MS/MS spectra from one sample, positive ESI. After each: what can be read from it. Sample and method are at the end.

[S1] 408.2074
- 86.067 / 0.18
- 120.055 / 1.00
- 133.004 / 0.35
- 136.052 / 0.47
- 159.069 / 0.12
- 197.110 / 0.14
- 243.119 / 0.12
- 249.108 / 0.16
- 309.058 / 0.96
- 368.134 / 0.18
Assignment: Low-mass fragments fit 120.055 C6H6N3+. Eluted at 3.0 min.

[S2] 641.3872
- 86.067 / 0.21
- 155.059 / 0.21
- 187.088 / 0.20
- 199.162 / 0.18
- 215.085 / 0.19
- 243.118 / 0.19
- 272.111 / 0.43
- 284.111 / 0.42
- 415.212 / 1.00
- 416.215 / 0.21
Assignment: No confident match or formula. Eluted at 3.0 min.

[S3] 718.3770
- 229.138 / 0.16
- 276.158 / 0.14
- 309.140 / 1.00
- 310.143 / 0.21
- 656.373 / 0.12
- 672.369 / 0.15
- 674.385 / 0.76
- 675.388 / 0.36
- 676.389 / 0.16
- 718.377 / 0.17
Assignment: Neutral losses: CO2 to 674.385, CH2O2 to 672.369. Eluted at 3.1 min.

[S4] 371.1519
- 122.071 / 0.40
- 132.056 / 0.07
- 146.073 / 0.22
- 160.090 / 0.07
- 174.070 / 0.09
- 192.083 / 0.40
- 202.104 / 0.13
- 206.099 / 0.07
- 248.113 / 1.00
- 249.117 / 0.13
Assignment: Low-mass fragments fit 122.071 C6H8N3+. Eluted at 3.1 min.

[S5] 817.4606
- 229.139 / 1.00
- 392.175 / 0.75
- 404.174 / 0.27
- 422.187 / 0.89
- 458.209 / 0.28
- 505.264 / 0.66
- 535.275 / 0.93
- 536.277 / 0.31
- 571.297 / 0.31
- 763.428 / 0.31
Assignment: Neutral losses: 3 H2O to 763.428. Eluted at 3.2 min.

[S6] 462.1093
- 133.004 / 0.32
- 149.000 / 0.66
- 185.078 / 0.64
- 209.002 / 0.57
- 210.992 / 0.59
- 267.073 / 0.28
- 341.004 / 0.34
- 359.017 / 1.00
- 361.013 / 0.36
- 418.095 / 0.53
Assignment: No annotation. Eluted at 3.2 min.

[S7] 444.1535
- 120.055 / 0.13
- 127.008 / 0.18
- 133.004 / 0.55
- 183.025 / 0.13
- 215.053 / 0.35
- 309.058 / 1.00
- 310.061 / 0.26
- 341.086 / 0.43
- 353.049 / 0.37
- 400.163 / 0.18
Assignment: Neutral losses: CO2 to 400.163. Low-mass fragments fit 120.055 C6H6N3+. Eluted at 3.2 min.

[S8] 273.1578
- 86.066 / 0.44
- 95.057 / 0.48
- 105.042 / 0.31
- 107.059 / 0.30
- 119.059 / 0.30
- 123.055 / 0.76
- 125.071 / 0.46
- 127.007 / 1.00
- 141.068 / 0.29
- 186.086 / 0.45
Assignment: Low-mass fragments fit 125.071 C6H9N2O+. Eluted at 3.3 min.

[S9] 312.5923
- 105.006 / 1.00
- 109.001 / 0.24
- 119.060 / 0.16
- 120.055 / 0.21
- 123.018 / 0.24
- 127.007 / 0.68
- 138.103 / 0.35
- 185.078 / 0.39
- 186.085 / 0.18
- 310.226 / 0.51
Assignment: No confident match or formula. Eluted at 3.3 min.

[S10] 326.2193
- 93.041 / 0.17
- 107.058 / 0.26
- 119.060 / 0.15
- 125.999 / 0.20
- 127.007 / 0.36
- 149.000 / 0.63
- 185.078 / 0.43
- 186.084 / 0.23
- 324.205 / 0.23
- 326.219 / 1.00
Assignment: Low-mass fragments fit 119.060 C7H7N2+. Eluted at 3.5 min.

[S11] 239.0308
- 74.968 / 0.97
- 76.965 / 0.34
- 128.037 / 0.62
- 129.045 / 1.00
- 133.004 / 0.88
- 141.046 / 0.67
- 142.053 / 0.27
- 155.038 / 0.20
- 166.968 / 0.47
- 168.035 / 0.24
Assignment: No annotation. Eluted at 3.5 min.

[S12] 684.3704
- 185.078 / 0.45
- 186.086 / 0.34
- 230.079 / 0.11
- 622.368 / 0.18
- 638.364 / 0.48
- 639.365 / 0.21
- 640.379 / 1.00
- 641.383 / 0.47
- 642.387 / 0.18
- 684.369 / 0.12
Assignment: Neutral losses: CO2 to 640.379, CH2O2 to 638.364. Eluted at 3.5 min.

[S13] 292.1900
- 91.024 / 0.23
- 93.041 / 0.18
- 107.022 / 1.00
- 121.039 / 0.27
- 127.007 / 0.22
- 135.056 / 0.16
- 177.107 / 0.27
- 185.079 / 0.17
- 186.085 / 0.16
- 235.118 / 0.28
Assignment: Unassigned. Eluted at 3.6 min.

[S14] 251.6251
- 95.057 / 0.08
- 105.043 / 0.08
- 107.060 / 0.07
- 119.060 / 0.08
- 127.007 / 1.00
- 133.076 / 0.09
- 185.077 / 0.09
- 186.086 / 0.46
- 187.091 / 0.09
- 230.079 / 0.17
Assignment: No annotation. Eluted at 3.6 min.

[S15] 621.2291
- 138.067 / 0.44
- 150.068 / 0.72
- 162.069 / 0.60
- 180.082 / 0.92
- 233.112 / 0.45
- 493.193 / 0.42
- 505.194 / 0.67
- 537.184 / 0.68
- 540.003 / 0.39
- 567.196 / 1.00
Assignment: Neutral losses: 3 H2O to 567.196. Eluted at 3.7 min.

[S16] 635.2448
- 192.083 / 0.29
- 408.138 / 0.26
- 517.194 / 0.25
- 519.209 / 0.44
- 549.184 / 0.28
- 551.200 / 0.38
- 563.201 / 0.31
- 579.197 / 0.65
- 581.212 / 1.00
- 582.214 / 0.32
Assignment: Neutral losses: 3 H2O to 581.212. Eluted at 3.7 min.

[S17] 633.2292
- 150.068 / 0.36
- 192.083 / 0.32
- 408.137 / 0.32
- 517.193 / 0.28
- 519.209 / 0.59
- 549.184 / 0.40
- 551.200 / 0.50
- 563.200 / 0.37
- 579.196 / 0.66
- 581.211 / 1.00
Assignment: Neutral losses: 3 H2O to 579.196. Eluted at 3.7 min.

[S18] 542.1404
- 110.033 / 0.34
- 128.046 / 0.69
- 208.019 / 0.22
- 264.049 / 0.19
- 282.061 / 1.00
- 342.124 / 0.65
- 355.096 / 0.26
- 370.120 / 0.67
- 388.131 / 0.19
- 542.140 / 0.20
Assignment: Tentative formulas, best first: C25H24N3O11+ (93% of fragment height). Eluted at 3.8 min.

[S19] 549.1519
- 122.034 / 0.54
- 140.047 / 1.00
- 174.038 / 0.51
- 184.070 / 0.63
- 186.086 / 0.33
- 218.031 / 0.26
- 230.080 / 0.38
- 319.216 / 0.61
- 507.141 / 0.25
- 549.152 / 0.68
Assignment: Neutral losses: C2H2O to 507.141. Low-mass fragments fit 122.034 C5H4N3O+. Eluted at 3.8 min.

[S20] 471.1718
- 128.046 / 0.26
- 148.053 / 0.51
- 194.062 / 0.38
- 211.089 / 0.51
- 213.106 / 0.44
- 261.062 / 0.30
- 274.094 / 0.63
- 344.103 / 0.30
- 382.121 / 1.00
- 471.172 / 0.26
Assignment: Unassigned. Eluted at 3.9 min.

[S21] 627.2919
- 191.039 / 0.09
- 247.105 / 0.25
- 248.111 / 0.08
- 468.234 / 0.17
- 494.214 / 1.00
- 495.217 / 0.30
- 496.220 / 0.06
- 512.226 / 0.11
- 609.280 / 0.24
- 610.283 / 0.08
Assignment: Tentative formulas, best first: C34H41F2N2O7+ (95% of fragment height). Neutral losses: H2O to 609.280. Eluted at 4.0 min.

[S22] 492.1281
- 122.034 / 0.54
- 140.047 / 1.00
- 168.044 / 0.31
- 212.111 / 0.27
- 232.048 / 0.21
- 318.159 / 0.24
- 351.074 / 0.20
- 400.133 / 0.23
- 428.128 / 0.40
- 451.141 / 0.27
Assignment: Low-mass fragments fit 122.034 C5H4N3O+. Eluted at 4.1 min.

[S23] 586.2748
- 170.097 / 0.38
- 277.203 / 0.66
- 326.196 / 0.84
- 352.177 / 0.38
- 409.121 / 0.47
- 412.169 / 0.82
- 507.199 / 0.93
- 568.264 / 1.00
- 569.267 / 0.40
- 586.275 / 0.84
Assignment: Neutral losses: H2O to 568.264. Low-mass fragments fit 170.097 C12H12N+. Eluted at 4.2 min.

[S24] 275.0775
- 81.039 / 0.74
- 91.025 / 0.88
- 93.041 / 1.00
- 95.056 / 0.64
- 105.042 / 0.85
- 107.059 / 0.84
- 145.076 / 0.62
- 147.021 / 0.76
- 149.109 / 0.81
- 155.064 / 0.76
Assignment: Low-mass fragments fit 145.076 C9H9N2+. Eluted at 4.3 min.

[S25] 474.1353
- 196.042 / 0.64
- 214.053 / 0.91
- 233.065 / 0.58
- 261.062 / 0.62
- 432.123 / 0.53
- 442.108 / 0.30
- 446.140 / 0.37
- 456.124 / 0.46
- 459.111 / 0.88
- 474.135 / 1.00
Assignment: Tentative formulas, best first: C22H24N3O7S+ (100% of fragment height). Neutral losses: H2O to 456.124, CO to 446.140, CH4O to 442.108, C2H2O to 432.123. Eluted at 4.3 min.

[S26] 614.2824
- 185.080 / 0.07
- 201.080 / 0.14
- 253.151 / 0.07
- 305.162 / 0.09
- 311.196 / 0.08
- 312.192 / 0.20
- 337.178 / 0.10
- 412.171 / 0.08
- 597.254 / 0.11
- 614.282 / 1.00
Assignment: Neutral losses: NH3 to 597.254. Eluted at 4.3 min.

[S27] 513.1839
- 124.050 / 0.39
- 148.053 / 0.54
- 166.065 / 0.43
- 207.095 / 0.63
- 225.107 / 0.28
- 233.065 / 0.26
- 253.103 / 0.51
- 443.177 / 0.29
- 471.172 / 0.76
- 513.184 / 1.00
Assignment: Neutral losses: C2H2O to 471.172. Low-mass fragments fit 124.050 C5H6N3O+. Eluted at 4.3 min.

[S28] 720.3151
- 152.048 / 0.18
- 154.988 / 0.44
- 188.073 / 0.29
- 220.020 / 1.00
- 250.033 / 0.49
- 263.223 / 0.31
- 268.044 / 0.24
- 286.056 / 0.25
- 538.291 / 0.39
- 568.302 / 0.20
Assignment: No annotation. Eluted at 4.4 min.

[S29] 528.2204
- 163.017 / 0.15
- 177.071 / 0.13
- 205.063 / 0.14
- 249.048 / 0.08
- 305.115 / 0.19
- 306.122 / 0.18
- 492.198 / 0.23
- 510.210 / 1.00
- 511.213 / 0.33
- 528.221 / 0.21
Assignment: Tentative formulas, best first: C23H34N3O11+ (87% of fragment height). Top candidate: [M+H]+ of C23H33N3O11. Assuming C23H34N3O11+: fragment formulas: 510.210 C23H32N3O10+, 492.198 C23H30N3O9+, 305.115 C15H17N2O5+. Neutral losses: H2O to 510.210, 2 H2O to 492.198. Eluted at 4.5 min.

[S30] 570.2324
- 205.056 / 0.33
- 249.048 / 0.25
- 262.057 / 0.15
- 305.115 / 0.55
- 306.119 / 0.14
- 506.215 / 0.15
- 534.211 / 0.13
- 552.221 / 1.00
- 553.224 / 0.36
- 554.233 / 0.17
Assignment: Tentative composition C28H37NNaO10+. Eluted at 4.6 min.
Fragment ions: m/z 552.221 C28H35NNaO9+ | m/z 506.215 C27H33NNaO7+ | m/z 305.115 C18H18NaO3+ | m/z 249.048 C8H11NO8+•

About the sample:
Organism: Connopus acervatus
Acquired on: impact HD
Material: mushroom fruiting body tissue
Extract: methanol
Setting: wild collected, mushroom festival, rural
Study: Mount Pisgah Mushrooms 2019 Samples
Repository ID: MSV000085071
